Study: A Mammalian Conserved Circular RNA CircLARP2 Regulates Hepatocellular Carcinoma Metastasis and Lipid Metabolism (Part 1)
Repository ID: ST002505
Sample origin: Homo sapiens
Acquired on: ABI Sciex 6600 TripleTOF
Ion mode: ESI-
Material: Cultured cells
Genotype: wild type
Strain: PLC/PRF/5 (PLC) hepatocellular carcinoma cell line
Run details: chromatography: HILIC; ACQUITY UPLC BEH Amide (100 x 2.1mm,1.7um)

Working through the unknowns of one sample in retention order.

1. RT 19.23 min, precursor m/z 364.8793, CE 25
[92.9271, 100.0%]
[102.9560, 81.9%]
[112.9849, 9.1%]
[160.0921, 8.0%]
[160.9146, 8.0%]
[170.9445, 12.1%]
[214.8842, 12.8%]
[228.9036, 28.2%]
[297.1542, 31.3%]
Reads as inorganic or metal-containing ion. A better scan would help confirm this. Estimated probability 0.78.

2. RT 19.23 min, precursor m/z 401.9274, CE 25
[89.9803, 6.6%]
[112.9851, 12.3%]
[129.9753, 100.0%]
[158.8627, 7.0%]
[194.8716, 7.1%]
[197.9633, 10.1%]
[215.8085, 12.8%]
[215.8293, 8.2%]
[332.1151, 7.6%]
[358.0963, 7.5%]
Reads as inorganic or metal-containing ion. A better scan would help confirm this. Estimated probability 0.78.

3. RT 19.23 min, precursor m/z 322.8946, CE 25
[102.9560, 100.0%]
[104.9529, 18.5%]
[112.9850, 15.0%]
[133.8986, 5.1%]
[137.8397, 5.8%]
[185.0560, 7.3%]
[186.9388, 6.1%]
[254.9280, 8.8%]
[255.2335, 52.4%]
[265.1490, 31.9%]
Reads as inorganic or metal-containing ion. Estimated probability 0.80. The spectrum may be mixed.

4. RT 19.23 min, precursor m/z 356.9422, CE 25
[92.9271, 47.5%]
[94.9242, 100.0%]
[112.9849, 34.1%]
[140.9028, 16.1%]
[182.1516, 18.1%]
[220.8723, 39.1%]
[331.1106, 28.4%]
Reads as inorganic or metal-containing ion. Estimated probability 0.80. The spectrum may be mixed.

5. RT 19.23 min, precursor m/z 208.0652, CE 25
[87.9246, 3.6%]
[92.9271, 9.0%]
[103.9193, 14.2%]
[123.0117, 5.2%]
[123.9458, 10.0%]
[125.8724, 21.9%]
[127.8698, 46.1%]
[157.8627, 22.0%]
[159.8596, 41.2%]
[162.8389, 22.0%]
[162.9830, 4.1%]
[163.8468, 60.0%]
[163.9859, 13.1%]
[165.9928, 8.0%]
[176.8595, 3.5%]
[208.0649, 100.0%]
Reads as inorganic or metal-containing ion. Estimated probability 0.80. The spectrum may be mixed.

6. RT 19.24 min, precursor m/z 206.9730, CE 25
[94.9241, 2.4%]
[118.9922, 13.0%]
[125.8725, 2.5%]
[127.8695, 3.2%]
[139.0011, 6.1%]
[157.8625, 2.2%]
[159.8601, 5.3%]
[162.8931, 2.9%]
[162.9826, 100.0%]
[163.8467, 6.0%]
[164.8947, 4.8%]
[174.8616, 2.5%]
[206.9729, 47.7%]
Reads as inorganic or metal-containing ion. Estimated probability 0.80.

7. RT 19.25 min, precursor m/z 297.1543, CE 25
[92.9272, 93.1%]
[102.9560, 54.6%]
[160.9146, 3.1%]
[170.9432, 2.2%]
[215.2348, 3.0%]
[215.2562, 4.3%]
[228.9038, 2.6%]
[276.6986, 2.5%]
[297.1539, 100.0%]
Reads as inorganic or metal-containing ion. Estimated probability 0.80. The spectrum may be mixed.

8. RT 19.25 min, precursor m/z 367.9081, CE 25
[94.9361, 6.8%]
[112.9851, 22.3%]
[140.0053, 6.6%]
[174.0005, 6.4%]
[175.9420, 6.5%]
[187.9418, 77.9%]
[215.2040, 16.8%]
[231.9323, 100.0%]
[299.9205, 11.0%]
Reads as inorganic or metal-containing ion. Estimated probability 0.80.

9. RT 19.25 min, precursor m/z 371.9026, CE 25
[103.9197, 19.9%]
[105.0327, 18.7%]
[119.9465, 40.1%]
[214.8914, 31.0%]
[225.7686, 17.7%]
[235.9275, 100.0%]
Reads as inorganic or metal-containing ion. A better scan would help confirm this. Estimated probability 0.78.

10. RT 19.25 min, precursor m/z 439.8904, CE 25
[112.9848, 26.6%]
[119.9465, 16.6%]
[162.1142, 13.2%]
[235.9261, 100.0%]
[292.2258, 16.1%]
Reads as inorganic or metal-containing ion. A better scan would help confirm this. Estimated probability 0.78.

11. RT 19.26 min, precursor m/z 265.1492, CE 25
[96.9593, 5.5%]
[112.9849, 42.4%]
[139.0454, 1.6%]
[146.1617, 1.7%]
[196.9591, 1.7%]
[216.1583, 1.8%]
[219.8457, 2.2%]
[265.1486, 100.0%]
Best ion formula, uncertain: C12H25O4S-.

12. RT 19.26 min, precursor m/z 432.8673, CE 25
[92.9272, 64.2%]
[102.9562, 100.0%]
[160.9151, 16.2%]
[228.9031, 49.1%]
Reads as inorganic or metal-containing ion. Estimated probability 0.80.

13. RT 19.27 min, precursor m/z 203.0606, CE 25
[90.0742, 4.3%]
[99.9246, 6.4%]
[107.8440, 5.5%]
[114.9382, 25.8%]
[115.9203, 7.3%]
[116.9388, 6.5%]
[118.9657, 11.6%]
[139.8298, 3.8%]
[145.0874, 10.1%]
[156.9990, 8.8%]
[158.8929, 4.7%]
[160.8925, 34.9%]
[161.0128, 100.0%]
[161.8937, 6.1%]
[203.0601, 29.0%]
Neutral losses: C3H6 to 161.0128.

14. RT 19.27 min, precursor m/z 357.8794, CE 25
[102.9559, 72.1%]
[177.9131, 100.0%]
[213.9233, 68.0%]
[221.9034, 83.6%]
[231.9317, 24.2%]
Reads as inorganic or metal-containing ion. Estimated probability 0.80.

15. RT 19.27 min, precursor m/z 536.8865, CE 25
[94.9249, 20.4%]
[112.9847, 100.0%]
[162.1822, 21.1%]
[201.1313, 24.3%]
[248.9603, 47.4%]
Reads as inorganic or metal-containing ion. Estimated probability 0.65.

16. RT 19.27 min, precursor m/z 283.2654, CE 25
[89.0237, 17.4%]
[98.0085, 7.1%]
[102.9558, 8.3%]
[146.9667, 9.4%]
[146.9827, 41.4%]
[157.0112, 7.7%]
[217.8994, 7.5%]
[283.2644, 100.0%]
Best ion formula, uncertain: C18H35O2-. The spectrum may be mixed.

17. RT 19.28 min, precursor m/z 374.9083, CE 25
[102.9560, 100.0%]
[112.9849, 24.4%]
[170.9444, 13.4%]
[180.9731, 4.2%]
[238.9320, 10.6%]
Reads as salt cluster ion (C5H5O10ClNa5-). Estimated probability 0.97.

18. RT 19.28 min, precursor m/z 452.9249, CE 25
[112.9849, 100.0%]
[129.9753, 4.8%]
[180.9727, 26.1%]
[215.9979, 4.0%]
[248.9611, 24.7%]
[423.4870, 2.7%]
Reads as inorganic or metal-containing ion. Estimated probability 0.80.

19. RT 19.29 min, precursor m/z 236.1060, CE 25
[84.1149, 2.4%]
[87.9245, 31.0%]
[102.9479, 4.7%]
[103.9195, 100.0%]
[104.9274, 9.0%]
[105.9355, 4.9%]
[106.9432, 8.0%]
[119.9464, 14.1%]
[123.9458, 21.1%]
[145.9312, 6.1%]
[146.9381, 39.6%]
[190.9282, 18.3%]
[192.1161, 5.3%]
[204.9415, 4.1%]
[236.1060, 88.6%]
Reads as inorganic or metal-containing ion. Estimated probability 0.80. The spectrum may be mixed.
